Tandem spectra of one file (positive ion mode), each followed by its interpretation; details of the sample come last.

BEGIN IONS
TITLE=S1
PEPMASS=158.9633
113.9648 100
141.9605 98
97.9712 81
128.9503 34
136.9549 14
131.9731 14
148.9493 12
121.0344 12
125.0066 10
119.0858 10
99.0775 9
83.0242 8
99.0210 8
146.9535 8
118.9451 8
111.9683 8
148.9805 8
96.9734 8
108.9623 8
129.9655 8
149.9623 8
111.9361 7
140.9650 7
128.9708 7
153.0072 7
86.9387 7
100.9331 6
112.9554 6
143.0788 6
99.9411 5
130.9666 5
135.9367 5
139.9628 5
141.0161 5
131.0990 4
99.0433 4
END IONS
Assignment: Likely inorganic or metal-containing ion. Elutes at 1.1 min.

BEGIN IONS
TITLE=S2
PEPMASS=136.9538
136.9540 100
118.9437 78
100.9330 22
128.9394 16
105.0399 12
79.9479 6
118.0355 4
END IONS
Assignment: Likely inorganic or metal-containing ion. Elutes at 2.3 min.

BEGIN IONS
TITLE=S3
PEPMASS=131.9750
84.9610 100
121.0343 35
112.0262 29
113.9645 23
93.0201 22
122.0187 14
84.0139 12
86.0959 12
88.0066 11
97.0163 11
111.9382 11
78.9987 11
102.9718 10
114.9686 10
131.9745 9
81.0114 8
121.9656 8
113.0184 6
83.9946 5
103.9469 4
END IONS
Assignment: Probably not a sample metabolite as such: iron adduct ion, FeC2H6NO2+. This scan alone may not settle the call. Elutes at 3.0 min.

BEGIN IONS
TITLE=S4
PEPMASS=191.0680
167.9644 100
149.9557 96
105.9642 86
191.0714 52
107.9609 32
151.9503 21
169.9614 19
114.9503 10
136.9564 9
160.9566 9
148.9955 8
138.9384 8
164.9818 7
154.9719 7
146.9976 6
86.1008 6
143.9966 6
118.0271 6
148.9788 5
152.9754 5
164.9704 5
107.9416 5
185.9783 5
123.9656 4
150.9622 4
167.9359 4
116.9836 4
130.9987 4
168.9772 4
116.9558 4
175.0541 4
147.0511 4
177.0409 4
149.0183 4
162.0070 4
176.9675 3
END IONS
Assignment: Likely inorganic or metal-containing ion. Elutes at 3.6 min.

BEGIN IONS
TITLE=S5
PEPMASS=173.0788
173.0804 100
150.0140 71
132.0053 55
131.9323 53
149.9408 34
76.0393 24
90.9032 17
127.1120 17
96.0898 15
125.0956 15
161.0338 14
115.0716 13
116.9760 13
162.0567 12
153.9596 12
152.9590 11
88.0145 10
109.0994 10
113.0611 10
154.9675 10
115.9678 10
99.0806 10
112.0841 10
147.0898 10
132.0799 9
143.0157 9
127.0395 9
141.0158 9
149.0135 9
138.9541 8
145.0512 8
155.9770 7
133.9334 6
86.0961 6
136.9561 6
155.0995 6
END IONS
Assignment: No formula scored well. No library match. Elutes at 4.0 min.

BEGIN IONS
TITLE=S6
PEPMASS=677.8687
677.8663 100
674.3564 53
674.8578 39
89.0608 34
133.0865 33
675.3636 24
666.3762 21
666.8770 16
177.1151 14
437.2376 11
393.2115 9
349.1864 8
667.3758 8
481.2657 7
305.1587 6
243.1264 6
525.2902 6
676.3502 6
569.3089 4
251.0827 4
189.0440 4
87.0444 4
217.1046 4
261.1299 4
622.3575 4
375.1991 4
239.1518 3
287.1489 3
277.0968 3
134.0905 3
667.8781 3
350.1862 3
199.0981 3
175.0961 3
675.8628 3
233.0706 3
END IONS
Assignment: No formula scored well. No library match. Elutes at 5.1 min.

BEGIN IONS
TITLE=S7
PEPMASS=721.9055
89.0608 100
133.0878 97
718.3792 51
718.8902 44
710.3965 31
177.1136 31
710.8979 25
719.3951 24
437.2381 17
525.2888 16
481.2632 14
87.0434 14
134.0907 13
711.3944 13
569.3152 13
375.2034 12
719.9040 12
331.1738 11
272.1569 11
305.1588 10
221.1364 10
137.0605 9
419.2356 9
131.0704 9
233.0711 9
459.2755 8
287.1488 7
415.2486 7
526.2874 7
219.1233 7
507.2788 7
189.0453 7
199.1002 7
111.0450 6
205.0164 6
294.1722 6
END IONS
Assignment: No formula scored well. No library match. Elutes at 5.2 min.

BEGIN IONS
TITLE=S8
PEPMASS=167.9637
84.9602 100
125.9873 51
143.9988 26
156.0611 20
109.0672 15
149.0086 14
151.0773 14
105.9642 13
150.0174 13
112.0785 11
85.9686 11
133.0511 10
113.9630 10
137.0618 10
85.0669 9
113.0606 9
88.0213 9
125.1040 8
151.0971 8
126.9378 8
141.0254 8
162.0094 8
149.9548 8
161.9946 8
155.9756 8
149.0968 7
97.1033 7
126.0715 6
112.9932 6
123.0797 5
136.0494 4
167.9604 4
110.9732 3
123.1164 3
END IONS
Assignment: No formula scored well. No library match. Elutes at 6.0 min.

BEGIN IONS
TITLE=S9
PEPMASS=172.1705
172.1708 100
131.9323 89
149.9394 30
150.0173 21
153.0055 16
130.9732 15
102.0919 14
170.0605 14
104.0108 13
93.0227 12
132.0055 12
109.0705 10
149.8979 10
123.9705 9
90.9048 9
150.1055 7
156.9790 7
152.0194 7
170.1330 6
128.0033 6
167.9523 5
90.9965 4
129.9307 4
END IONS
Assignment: Ion formula probably C10H22NO+. May be an in-source fragment. Some main peaks are unassigned, so the spectrum may be mixed. Elutes at 6.8 min.

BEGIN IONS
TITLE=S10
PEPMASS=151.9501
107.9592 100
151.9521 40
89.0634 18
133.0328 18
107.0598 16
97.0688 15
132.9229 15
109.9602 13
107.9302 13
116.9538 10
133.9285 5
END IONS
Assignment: Likely inorganic or metal-containing ion. Elutes at 7.1 min.

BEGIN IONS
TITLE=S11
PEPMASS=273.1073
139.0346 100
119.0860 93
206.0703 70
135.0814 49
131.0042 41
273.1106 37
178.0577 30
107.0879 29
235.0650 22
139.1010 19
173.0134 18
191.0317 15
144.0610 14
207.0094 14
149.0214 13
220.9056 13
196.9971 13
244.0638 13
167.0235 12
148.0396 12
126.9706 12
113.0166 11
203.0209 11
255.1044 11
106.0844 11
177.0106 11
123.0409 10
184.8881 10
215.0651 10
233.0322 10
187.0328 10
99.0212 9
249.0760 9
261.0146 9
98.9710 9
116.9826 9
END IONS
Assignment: No formula scored well. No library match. Elutes at 7.4 min.

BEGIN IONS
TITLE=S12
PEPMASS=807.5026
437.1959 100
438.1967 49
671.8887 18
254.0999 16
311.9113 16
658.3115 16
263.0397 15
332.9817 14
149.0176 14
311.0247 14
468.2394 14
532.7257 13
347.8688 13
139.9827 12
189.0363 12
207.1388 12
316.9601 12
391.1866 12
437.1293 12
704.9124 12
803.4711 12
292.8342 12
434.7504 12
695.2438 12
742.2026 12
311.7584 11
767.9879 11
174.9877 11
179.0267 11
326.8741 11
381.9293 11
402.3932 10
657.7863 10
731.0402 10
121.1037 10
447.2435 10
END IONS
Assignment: Ion formula C46H72NaO10+; adduct and structure open. Some main peaks are unassigned, so the spectrum may be mixed. Elutes at 7.5 min.

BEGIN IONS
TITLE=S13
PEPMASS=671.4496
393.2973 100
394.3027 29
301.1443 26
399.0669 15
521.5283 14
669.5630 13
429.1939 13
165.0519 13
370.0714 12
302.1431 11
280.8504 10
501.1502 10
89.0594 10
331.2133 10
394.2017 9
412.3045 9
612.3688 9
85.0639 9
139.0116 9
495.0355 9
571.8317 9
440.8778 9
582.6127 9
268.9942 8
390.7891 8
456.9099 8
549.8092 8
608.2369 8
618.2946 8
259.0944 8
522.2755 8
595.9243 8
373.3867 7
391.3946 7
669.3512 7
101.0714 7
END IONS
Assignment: No formula scored well. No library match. Elutes at 9.0 min.

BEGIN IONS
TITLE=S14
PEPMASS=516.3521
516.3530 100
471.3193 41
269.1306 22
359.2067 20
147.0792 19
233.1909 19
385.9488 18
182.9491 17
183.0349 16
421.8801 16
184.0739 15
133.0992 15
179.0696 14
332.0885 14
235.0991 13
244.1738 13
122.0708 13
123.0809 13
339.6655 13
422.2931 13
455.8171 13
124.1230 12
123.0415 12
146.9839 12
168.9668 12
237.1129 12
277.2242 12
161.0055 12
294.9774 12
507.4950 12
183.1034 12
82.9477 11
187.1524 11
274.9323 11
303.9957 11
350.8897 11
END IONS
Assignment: No formula scored well. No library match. Elutes at 9.4 min.

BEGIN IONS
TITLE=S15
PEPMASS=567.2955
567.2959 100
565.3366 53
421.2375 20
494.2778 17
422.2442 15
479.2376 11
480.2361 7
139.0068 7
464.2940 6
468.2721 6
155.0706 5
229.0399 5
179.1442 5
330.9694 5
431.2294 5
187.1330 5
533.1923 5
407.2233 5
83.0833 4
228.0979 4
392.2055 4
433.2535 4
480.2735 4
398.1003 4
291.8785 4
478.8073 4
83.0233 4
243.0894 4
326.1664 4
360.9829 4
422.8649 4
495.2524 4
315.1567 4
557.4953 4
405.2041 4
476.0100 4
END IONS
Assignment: Mass differences fit C6H10O4 to 421.2375. No formula scored well. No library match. Elutes at 9.5 min.

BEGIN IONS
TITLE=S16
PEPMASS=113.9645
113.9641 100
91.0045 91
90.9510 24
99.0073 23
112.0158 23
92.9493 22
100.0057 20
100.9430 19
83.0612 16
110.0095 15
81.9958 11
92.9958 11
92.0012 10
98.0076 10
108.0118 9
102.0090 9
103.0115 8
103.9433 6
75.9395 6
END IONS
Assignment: No formula scored well. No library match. Elutes at 10.1 min.

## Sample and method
Sample origin: Mus musculus
MS platform: maXis 4G
Preparation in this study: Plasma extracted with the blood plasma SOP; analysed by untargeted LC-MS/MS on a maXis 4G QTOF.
Group: germ-free mouse
Data set: Nobel twin study blood plasma
